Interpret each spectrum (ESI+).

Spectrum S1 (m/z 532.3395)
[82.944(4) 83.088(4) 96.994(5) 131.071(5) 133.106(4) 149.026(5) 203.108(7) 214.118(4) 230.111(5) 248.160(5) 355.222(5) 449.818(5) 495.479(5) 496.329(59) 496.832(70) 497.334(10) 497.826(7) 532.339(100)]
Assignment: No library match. No formula scored well. Fragments with one fitting formula: 131.071 C6H11O3+. tR 7.5 min.

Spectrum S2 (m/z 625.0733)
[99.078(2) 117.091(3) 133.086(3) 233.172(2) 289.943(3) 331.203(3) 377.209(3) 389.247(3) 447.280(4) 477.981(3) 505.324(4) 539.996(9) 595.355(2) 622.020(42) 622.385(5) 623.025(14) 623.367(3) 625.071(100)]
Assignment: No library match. No formula scored well. Fragments with one fitting formula: 133.086 C6H13O3+, 117.091 C6H13O2+. tR 9.4 min.

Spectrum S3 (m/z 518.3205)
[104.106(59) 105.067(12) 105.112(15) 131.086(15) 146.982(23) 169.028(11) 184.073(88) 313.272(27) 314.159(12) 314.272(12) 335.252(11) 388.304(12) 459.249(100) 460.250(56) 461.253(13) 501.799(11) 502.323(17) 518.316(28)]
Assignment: Likely the lipid LPC 16:0 (C24H50NO7P, [M+Na]+). Confidence 0.76. tR 6.6 min.
Peak assignments: 518.316 precursor | 459.249 C21H41NaO7P+ | 313.272 C19H37O3+ | 146.982 C2H5NaO4P+ | 131.086 C10H11+

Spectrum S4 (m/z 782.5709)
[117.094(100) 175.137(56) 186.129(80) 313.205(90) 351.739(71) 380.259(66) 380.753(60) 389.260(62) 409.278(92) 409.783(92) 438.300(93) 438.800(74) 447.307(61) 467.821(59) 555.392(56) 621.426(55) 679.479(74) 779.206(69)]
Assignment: Ion formula probably C44H81NO8P+. tR 12.6 min.

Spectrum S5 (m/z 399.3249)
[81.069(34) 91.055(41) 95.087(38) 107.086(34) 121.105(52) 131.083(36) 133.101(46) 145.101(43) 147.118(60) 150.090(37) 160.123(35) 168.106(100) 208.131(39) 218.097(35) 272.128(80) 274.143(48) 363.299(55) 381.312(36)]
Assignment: Ion formula probably C27H43O2+. Much of the strong signal is not assigned to this ion. tR 4.9 min.

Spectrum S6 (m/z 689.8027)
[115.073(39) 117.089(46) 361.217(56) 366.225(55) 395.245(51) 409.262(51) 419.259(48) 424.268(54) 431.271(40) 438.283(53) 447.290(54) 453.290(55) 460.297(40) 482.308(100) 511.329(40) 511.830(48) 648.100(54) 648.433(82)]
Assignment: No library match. No formula scored well. tR 10.6 min.

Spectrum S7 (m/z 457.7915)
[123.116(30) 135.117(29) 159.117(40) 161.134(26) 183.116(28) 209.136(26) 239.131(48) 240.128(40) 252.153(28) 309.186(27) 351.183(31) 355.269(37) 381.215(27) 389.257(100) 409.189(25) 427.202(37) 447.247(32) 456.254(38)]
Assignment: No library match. No formula scored well. Fragments with one fitting formula: 159.117 C12H15+, 135.117 C10H15+. tR 4.9 min.

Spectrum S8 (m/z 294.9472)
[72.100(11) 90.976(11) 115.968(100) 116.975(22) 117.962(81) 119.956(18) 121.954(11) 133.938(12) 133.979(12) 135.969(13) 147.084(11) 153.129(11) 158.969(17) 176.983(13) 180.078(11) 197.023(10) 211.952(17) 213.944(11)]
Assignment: Reads as inorganic or metal-containing ion. Confidence 0.65. tR 13.8 min.

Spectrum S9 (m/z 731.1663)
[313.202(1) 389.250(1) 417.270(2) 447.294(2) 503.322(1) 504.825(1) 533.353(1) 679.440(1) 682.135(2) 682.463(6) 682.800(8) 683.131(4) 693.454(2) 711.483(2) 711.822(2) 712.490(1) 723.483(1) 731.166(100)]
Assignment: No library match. No formula scored well. tR 10.7 min.

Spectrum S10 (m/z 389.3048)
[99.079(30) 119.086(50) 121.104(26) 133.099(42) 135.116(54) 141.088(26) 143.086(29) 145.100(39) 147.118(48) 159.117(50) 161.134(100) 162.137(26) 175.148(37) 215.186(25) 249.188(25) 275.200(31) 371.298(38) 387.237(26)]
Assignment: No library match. No formula scored well. Fragments with one fitting formula: 159.117 C12H15+, 145.100 C11H13+, 143.086 C11H11+, 119.086 C9H11+. tR 6.4 min.

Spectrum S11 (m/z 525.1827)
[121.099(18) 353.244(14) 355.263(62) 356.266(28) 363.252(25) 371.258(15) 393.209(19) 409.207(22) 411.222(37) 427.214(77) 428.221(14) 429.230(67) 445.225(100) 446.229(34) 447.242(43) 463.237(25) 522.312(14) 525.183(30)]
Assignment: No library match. No formula scored well. Mass differences fit SO3 to 445.225. tR 4.5 min.

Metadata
Source: Mus musculus
Mass spectrometer: maXis
Sample metadata: treatment: 6SL in drinking water; treatment stage: Post-treatment; material: feces; time: day after treatment: d11; method: C18 reverse phase, positive ESI LC-MS/MS
MassIVE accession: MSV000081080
